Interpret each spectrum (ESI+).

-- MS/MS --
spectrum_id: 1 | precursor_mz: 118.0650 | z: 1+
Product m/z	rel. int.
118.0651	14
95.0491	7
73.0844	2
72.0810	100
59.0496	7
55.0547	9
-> Ion formula C8H8N+; adduct and structure open. This scan alone may not settle the call. Much of the strong signal is not assigned to this ion. Elutes at 252 s.

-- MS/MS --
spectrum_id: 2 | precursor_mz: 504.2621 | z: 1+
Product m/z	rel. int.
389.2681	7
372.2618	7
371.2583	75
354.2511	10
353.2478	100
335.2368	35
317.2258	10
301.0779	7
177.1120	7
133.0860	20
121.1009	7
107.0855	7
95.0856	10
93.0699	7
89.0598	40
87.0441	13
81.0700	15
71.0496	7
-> C24H42NO8S+; most likely C24H38O8S as [M+NH4]+. No structure assigned. Elutes at 245 s.

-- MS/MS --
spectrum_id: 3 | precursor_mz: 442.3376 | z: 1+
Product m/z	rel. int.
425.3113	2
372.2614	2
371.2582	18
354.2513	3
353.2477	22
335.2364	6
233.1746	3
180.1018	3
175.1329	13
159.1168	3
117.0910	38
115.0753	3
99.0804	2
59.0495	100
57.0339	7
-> Tentatively PPG (7), CC(O)COC(C)COC(C)COC(C)COC(C)COC(C)COC(C)CO (C21H44O8, [M+NH4]+). This ion alone may not settle the call. Elutes at 251 s.
Assigned peaks: 57.0339 C3H5O+; 59.0495 C3H7O+; 117.0910 C6H13O2+; 175.1329 C9H19O3+

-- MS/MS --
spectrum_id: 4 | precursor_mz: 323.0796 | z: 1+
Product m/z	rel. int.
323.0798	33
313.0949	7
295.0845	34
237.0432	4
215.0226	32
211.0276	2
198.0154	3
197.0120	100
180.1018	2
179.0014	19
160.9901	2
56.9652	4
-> Reads as metal adduct ion. Elutes at 252 s.

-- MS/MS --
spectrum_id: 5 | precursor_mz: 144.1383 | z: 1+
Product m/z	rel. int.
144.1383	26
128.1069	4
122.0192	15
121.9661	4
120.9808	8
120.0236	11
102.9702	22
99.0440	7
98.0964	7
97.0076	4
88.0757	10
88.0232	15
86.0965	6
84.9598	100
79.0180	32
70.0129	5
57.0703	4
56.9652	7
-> Tentative composition C8H18NO+. Much of the strong signal is not assigned to this ion. Elutes at 240 s.

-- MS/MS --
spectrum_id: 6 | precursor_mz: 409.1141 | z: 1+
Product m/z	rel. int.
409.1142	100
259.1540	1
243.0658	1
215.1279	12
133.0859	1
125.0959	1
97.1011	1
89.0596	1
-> Tentative formulas, best first: C20H25O5S2+ (score 0.11, explains 100%). Fragments with one fitting formula: 125.0959 C8H13O+, 89.0596 C4H9O2+. Elutes at 232 s.

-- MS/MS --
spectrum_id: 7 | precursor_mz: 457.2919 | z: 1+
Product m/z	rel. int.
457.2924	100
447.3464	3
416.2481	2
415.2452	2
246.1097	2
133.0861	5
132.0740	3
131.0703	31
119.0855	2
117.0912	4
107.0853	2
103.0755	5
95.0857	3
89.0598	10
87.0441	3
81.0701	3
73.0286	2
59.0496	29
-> Tentative formulas, best first: C21H46O8P+ (score 0.15, explains 88%). Fragments with one fitting formula: 131.0703 C6H11O3+, 119.0855 C9H11+, 117.0912 C6H13O2+, 107.0853 C8H11+, 103.0755 C5H11O2+, 95.0857 C7H11+, 89.0598 C4H9O2+, 87.0441 C4H7O2+, 81.0701 C6H9+, 73.0286 C3H5O2+, 59.0496 C3H7O+. Elutes at 255 s.

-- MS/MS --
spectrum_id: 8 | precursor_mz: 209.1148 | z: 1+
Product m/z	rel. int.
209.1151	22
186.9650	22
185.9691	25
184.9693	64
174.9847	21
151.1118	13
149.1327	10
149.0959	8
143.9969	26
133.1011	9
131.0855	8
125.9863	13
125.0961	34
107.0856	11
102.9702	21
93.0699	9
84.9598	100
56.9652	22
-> Tentative composition C10H18NaO3+. Much of the strong signal is not assigned to this ion. Elutes at 243 s.

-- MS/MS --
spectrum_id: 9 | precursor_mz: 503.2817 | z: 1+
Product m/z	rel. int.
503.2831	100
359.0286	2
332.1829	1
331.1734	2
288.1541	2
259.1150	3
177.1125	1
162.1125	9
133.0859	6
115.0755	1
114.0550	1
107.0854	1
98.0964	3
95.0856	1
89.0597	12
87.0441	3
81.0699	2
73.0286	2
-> C23H44NaO10+; most likely C23H44O10 as [M+Na]+. No structure assigned. This ion alone may not settle the call. Elutes at 254 s.
Assigned peaks: 73.0286 C3H5O2+; 81.0699 C6H9+; 87.0441 C4H7O2+; 89.0597 C4H9O2+; 95.0856 C7H11+; 107.0854 C8H11+; 115.0755 C6H11O2+; 177.1125 C8H17O4+; 259.1150 C10H20NaO6+; 331.1734 C14H28NaO7+; 503.2831 precursor

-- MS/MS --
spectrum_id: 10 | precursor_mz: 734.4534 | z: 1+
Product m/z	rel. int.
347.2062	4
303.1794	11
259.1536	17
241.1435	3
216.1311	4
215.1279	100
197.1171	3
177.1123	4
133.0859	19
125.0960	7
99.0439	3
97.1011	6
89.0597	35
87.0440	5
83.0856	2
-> C33H68NO16+; most likely C33H64O16 as [M+NH4]+. No structure assigned. Elutes at 254 s.
Assigned peaks: 87.0440 C4H7O2+; 89.0597 C4H9O2+; 97.1011 C7H13+; 125.0960 C8H13O+; 177.1123 C8H17O4+; 215.1279 C11H19O4+; 259.1536 C13H23O5+; 303.1794 C15H27O6+; 347.2062 C17H31O7+

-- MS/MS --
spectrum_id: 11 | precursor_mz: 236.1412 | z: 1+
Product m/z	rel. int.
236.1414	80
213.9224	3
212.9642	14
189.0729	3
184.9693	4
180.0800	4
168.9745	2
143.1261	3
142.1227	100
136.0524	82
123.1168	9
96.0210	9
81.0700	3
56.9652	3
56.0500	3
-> Tentative composition C11H23ClNO2+. This scan alone may not settle the call. Elutes at 235 s.
Chance of each structure for C11H22ClNO2 [M+H]+: CC1(C)CC(O)CC(C)(C)N1OCCCl (in silico), p=0.12; not listed, p=0.88
Assigned peaks: 96.0210 C2H7ClNO+; 123.1168 C9H15+; 136.0524 C5H11ClNO+; 142.1227 C8H16NO+ (C3H7ClO lost); 236.1414 precursor

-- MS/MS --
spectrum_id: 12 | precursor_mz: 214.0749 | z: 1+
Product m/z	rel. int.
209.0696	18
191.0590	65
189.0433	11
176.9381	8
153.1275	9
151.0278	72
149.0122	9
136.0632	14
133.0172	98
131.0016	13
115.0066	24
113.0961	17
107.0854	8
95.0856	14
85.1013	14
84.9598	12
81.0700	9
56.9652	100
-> Reads as calcium adduct ion (CaC8H16NO3+). Elutes at 253 s.

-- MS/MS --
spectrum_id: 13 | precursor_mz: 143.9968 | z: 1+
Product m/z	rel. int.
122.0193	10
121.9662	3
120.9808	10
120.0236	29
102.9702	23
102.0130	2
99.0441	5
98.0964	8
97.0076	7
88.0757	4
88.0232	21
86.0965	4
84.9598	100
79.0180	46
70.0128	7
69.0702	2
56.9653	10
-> Fragments with one fitting formula: 79.0180 C5H3O+. Elutes at 241 s.

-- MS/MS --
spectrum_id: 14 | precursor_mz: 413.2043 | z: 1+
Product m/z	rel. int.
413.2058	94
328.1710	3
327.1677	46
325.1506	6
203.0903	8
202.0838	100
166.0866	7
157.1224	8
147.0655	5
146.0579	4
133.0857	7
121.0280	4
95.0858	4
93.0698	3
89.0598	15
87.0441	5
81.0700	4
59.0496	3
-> Fragments with one fitting formula: 166.0866 C9H12NO2+, 157.1224 C9H17O2+, 89.0598 C4H9O2+, 87.0441 C4H7O2+. Elutes at 233 s.

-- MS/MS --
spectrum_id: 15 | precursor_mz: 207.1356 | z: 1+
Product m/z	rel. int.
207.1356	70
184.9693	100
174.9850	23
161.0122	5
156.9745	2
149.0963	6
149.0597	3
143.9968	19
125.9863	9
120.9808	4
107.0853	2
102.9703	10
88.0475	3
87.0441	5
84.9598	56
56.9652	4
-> Ion formula C11H20NaO2+; adduct and structure open. This ion alone may not settle the call. Much of the strong signal is not assigned to this ion. Elutes at 243 s.

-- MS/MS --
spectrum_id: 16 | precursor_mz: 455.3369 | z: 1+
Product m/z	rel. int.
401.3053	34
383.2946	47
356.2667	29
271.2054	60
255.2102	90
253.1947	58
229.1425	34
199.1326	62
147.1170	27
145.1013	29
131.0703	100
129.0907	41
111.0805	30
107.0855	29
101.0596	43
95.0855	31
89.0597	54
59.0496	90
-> Tentative formulas, best first: C26H47O6+ (score 0.49, explains 77%). Mass differences fit 3 H2O to 401.3053. Fragments with one fitting formula: 147.1170 C11H15+, 145.1013 C11H13+, 131.0703 C6H11O3+, 129.0907 C7H13O2+, 111.0805 C7H11O+, 107.0855 C8H11+, 101.0596 C5H9O2+, 95.0855 C7H11+, 89.0597 C4H9O2+, 59.0496 C3H7O+. Elutes at 254 s.

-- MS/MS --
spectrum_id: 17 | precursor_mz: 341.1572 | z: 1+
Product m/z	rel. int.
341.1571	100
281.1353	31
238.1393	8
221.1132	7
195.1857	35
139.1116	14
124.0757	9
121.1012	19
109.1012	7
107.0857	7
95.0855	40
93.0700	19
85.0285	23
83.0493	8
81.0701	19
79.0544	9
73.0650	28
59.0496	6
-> Mass differences fit C2H4O2 to 281.1353. Fragments with one fitting formula: 139.1116 C9H15O+, 124.0757 C7H10NO+, 121.1012 C9H13+, 109.1012 C8H13+, 107.0857 C8H11+, 95.0855 C7H11+, 93.0700 C7H9+, 85.0285 C4H5O2+, 83.0493 C5H7O+, 81.0701 C6H9+, 79.0544 C6H7+, 73.0650 C4H9O+, 59.0496 C3H7O+. Elutes at 240 s.

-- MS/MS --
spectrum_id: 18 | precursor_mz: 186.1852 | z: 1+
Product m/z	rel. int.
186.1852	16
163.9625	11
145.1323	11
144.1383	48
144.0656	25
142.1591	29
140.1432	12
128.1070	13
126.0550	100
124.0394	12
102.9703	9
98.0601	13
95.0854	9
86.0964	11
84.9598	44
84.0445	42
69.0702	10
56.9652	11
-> Tentative composition C11H24NO+. Elutes at 238 s.

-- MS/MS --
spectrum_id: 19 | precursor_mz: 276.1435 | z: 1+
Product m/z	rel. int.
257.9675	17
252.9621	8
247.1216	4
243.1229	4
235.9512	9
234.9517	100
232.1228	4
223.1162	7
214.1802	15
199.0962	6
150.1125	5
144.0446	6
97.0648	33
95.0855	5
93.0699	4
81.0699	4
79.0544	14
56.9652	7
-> Ion formula C12H22NO6+; adduct and structure open. This scan alone may not settle the call. Much of the strong signal is not assigned to this ion. Elutes at 238 s.

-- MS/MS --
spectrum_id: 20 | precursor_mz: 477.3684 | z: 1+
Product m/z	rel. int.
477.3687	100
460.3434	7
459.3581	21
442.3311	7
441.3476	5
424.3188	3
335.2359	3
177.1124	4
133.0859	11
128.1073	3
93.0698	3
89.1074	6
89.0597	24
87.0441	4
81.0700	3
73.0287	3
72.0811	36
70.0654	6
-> C28H49N2O4+; most likely C28H48N2O4 as [M+H]+. No structure assigned. Elutes at 239 s.
Chance of each structure for C28H48N2O4 [M+H]+: CC(CCC(=O)NCCCCN)C1CCC2C3C(O)CC4CC(O)CCC4(C)C3CC(=O)C12C (in silico), p=0.09; CC(CCC(=O)NCCCCN)C1CCC2C3C(=O)C(O)C4CC(O)CCC4(C)C3CCC12C (in silico), p=0.04; not listed, p=0.87
Assigned peaks: 70.0654 C4H8N+; 72.0811 C4H10N+; 73.0287 C3H5O2+; 81.0700 C6H9+; 87.0441 C4H7O2+; 89.1074 C4H13N2+; 93.0698 C7H9+; 128.1073 C7H14NO+; 441.3476 C28H45N2O2+ (2 H2O lost); 442.3311 C28H44NO3+ (H2O + NH3 lost); 459.3581 C28H47N2O3+ (H2O lost); 460.3434 C28H46NO4+ (NH3 lost); 477.3687 precursor

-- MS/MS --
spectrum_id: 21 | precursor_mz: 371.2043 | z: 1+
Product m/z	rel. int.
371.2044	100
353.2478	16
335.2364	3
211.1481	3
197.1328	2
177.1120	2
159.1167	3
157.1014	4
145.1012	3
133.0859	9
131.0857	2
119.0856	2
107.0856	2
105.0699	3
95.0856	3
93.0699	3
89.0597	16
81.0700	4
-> Fragments with one fitting formula: 159.1167 C12H15+, 157.1014 C12H13+, 145.1012 C11H13+, 131.0857 C10H11+, 119.0856 C9H11+, 107.0856 C8H11+, 105.0699 C8H9+, 95.0856 C7H11+, 93.0699 C7H9+, 89.0597 C4H9O2+, 81.0700 C6H9+. Elutes at 241 s.

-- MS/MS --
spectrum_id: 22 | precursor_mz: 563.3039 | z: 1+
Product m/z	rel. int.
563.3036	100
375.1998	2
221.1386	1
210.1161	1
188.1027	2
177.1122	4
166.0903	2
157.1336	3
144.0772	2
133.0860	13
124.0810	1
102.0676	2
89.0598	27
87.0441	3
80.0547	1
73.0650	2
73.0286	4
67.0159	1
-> C25H48NaO12+; most likely C25H48O12 as [M+Na]+. No structure assigned. This ion alone may not settle the call. Elutes at 242 s.
Assigned peaks: 67.0159 C2H4NaO+; 73.0286 C3H5O2+; 73.0650 C4H9O+; 87.0441 C4H7O2+; 89.0598 C4H9O2+; 177.1122 C8H17O4+; 563.3036 precursor

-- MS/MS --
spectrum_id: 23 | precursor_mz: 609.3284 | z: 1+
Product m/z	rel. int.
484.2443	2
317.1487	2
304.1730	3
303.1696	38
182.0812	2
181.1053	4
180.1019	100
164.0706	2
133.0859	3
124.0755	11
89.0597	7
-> Tentative composition C33H45N4O7+. Class: Tetrapyrroles and derivatives. Elutes at 250 s.
Assigned peaks: 124.0755 C7H10NO+; 180.1019 C10H14NO2+; 303.1696 C17H23N2O3+

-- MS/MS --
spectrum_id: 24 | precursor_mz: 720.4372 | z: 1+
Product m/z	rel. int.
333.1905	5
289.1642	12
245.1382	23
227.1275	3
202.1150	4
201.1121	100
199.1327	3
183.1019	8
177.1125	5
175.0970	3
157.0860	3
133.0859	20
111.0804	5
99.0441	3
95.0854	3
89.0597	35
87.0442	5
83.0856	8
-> C32H66NO16+; most likely C32H62O16 as [M+NH4]+. No structure assigned. Elutes at 239 s.
Chance of each structure for C32H62O16 [M+NH4]+: O=C(CCCCCCC(=O)OCCOCCOCCOCCOCCOCCO)OCCOCCOCCOCCOCCOCCO (in silico), p=0.08; O=C(O)CCCCCCC(=O)OCCOCCOCCOCCOCCOCCOCCOCCOCCOCCOCCOCCO (in silico), p=0.08; not listed, p=0.84
Assigned peaks: 83.0856 C6H11+; 87.0442 C4H7O2+; 89.0597 C4H9O2+; 111.0804 C7H11O+; 177.1125 C8H17O4+; 183.1019 C10H15O3+; 201.1121 C10H17O4+; 245.1382 C12H21O5+; 289.1642 C14H25O6+; 333.1905 C16H29O7+

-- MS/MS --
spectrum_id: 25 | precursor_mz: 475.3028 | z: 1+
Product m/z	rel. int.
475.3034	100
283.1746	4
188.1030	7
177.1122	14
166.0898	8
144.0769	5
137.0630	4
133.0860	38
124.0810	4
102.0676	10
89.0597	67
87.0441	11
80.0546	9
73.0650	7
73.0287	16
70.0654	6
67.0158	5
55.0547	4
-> C23H43N2O8+; most likely C23H42N2O8 as [M+H]+. No structure assigned. This scan alone may not settle the call. Elutes at 247 s.
Assigned peaks: 55.0547 C4H7+; 70.0654 C4H8N+; 73.0287 C3H5O2+; 73.0650 C4H9O+; 87.0441 C4H7O2+; 89.0597 C4H9O2+; 177.1122 C8H17O4+; 283.1746 C12H27O7+; 475.3034 precursor

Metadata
Organism: Homo sapiens
Instrument: Q Exactive
Study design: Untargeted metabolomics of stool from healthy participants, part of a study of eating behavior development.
Material: stool
Method: C18 RP-UHPLC, Q Exactive, positive mode
Extract: ethanol-water (9:1)
Clinical group: healthy
Study: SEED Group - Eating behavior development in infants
Tags: Metabolomics
